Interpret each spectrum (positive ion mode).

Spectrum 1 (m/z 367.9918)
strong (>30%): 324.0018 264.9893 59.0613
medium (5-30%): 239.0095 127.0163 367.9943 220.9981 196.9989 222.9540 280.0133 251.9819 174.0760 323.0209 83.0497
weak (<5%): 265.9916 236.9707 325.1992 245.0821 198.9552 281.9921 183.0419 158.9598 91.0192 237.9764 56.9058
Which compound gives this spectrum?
Reads as metal adduct ion. A better scan would help confirm this. RT 1.5 min.

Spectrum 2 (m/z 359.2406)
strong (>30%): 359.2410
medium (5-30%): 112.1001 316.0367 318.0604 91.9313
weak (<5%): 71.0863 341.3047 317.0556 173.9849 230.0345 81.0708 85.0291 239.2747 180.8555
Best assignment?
The ion is C17H36NaO6+. This ion alone may not settle the call. RT 1.5 min.

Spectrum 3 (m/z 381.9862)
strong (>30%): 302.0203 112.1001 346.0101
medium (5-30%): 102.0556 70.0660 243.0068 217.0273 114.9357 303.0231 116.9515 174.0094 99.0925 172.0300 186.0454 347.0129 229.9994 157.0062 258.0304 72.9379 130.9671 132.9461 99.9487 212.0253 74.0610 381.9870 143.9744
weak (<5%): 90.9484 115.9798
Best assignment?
Reads as iron adduct ion (FeC13H12NO9+). RT 1.5 min.

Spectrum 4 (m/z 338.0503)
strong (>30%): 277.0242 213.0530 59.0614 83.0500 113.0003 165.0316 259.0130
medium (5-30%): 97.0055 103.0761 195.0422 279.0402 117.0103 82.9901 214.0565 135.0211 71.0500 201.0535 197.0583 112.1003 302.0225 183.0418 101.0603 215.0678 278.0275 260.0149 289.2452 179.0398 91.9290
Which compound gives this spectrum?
Reads as metal adduct ion. RT 1.6 min.

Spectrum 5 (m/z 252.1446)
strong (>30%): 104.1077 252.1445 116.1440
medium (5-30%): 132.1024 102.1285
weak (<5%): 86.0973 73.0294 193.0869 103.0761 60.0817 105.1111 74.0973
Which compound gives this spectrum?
C10H22NO6+; most likely C10H22NO6 as [M]+. No structure assigned. A better scan would help confirm this. RT 1.6 min.
Fragment ions: m/z 252.1445 precursor | m/z 132.1024 C6H14NO2+ | m/z 116.1440 C7H18N+ | m/z 104.1077 C5H14NO+ | m/z 102.1285 C6H16N+
Chance of each structure for C10H22NO6 [M]+: C[N+](C)(C)CCOC(=O)C(O)C(O)C(O)CO (in silico), p=0.14 | other, p=0.86

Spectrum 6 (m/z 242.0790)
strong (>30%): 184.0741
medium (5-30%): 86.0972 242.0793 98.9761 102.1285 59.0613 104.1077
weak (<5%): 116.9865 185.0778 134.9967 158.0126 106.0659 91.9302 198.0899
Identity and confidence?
Tentative composition C7H17NO6P+. RT 1.6 min.
Fragment ions: m/z 242.0793 precursor | m/z 104.1077 C5H14NO+ | m/z 102.1285 C6H16N+ | m/z 86.0972 C5H12N+
Chance of each structure for C7H17NO6P [M+H]+: C[N+](C)(C)CCOP(=O)(O)OCC(=O)O, p=0.38 | other, p=0.62

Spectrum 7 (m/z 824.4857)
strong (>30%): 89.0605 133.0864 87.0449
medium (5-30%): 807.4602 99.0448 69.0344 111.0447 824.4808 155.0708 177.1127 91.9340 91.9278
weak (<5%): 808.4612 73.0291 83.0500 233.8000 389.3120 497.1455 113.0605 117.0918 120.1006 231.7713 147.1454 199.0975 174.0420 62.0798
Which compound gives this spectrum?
Tentative composition C36H74NO19+. RT 1.6 min.
Fragment ions: m/z 824.4808 precursor | m/z 807.4602 C36H71O19+ | m/z 177.1127 C8H17O4+ | m/z 155.0708 C8H11O3+ | m/z 133.0864 C6H13O3+ | m/z 111.0447 C6H7O2+ | m/z 99.0448 C5H7O2+ | m/z 89.0605 C4H9O2+ | m/z 87.0449 C4H7O2+ | m/z 73.0291 C3H5O2+ | m/z 69.0344 C4H5O+
Chance of each structure for C36H70O19 [M+NH4]+: OCCOCCOCCOCCOCCOCCOCCOCCOC1COC2C(OCCOCCOCCOCCOCCOCCOCCO)COC12 (in silico), p=0.09 | OCCOCCOCCOCCOCCOCCOCCOCCOCCOC1COC2C(OCCOCCOCCOCCOCCOCCO)COC12 (in silico), p=0.03 | other, p=0.88

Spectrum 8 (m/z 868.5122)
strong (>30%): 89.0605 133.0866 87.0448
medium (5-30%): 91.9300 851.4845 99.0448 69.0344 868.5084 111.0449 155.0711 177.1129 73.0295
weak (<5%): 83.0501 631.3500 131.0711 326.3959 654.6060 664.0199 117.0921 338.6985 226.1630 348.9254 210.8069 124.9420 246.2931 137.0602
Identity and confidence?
By mass alone: 89.0605 C4H9O2+, 87.0448 C4H7O2+, 73.0295 C3H5O2+. Formula: undetermined. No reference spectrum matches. RT 1.6 min.

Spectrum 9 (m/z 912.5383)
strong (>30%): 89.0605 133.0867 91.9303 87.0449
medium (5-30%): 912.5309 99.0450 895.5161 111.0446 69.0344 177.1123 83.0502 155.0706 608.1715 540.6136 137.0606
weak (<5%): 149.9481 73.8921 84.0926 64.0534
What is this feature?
Precursor loses NH3 to 895.5161. By mass alone: 89.0605 C4H9O2+, 87.0449 C4H7O2+, 83.0502 C5H7O+. Formula: undetermined. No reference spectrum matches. RT 1.6 min.

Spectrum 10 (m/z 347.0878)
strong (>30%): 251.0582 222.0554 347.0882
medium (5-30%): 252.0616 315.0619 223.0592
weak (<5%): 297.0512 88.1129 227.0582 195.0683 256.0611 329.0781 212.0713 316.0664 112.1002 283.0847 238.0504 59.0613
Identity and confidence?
Tentatively COC(=O)c1c(C)nc(CO)c(C(=O)O)c1-c1ccccc1[N+](=O)[O-] or a related isomer (C16H14N2O7, [M+H]+). Likely class: Benzene and substituted derivatives. RT 1.6 min.
Fragment ions: m/z 347.0882 precursor | m/z 315.0619 C15H11N2O6+ | m/z 297.0512 C15H9N2O5+ | m/z 251.0582 C12H11O6+ | m/z 222.0554 C14H8NO2+
Chance of each structure for C16H14N2O7 [M+H]+: COC(=O)c1c(C)nc(CO)c(C(=O)O)c1-c1ccccc1[N+](=O)[O-], p=0.35 | COC(=O)c1c(C)nc(CO)c(C(=O)O)c1-c1cccc([N+](=O)[O-])c1 (in silico), p=0.04 | other, p=0.61

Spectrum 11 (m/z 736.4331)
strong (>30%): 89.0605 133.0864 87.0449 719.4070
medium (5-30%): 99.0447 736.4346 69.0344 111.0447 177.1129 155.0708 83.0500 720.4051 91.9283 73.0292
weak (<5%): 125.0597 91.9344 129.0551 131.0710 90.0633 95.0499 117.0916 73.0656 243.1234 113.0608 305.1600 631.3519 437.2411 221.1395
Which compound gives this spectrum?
C32H66NO17+; most likely C32H62O17 as [M+NH4]+. No structure assigned. RT 1.6 min.
Fragment ions: m/z 736.4346 precursor | m/z 720.4051 C31H62NO17+ | m/z 719.4070 C32H63O17+ | m/z 177.1129 C8H17O4+ | m/z 155.0708 C8H11O3+ | m/z 133.0864 C6H13O3+ | m/z 125.0597 C7H9O2+ | m/z 111.0447 C6H7O2+ | m/z 99.0447 C5H7O2+ | m/z 89.0605 C4H9O2+ | m/z 87.0449 C4H7O2+ | m/z 83.0500 C5H7O+ | m/z 73.0292 C3H5O2+ | m/z 69.0344 C4H5O+
Chance of each structure for C32H62O17 [M+NH4]+: OCCOCCOCCOCCOCCOCCOCCOC1COC2C(OCCOCCOCCOCCOCCOCCO)COC12 (in silico), p=0.12 | other, p=0.88

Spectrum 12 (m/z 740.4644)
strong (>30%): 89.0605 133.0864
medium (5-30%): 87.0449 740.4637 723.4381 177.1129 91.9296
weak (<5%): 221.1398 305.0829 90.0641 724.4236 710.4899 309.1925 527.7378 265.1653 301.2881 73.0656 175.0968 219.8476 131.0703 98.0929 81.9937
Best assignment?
Likely HO-PEG16-OH, OCCOCCOCCOCCOCCOCCOCCOCCOCCOCCOCCOCCOCCOCCOCCOCCO (C32H66O17, [M+NH4]+). Likely class: Organooxygen compounds. RT 1.6 min.
Fragment ions: m/z 740.4637 precursor | m/z 723.4381 C32H67O17+ | m/z 177.1129 C8H17O4+ (piece *CCOCCOCCOCCO) | m/z 133.0864 C6H13O3+ (piece *CCOCCOCCO) | m/z 89.0605 C4H9O2+ (piece *CCOCCO) | m/z 87.0449 C4H7O2+
Chance of each structure for C32H66O17 [M+NH4]+: HO-PEG16-OH, OCCOCCOCCOCCOCCOCCOCCOCCOCCOCCOCCOCCOCCOCCOCCOCCO, p=0.82 | other, p=0.18

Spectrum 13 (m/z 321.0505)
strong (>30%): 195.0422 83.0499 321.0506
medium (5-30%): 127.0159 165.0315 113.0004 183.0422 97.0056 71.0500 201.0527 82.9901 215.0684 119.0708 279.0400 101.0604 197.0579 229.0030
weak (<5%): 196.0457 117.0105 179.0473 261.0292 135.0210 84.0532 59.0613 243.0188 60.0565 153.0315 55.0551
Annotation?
By mass alone: 119.0708 C5H11O3+. Formula candidates: C8H19O9P2+ (97% of fragment height). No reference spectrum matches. RT 1.6 min.

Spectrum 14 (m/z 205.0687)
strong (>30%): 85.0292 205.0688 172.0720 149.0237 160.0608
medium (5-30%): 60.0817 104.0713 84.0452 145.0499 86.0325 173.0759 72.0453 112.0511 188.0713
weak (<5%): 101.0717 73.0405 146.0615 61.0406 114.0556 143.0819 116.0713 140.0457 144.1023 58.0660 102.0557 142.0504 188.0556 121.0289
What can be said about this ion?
The ion is C6H14NaO6+. A better scan would help confirm this. RT 1.6 min.

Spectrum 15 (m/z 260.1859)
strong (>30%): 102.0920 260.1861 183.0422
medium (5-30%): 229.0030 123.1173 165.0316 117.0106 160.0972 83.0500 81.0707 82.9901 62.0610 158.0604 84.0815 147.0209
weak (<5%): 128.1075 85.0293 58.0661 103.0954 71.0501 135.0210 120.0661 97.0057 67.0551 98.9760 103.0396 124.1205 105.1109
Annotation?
Tentative composition C13H26NO4+. RT 1.6 min.
Fragment ions: m/z 260.1861 precursor | m/z 160.0972 C7H14NO3+ | m/z 128.1075 C7H14NO+ | m/z 123.1173 C9H15+ | m/z 102.0920 C5H12NO+ | m/z 84.0815 C5H10N+ | m/z 83.0500 C5H7O+ | m/z 81.0707 C6H9+ | m/z 62.0610 C2H8NO+

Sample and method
Organism or sample type: Homo sapiens
Instrument: Q-Exactive
Preparation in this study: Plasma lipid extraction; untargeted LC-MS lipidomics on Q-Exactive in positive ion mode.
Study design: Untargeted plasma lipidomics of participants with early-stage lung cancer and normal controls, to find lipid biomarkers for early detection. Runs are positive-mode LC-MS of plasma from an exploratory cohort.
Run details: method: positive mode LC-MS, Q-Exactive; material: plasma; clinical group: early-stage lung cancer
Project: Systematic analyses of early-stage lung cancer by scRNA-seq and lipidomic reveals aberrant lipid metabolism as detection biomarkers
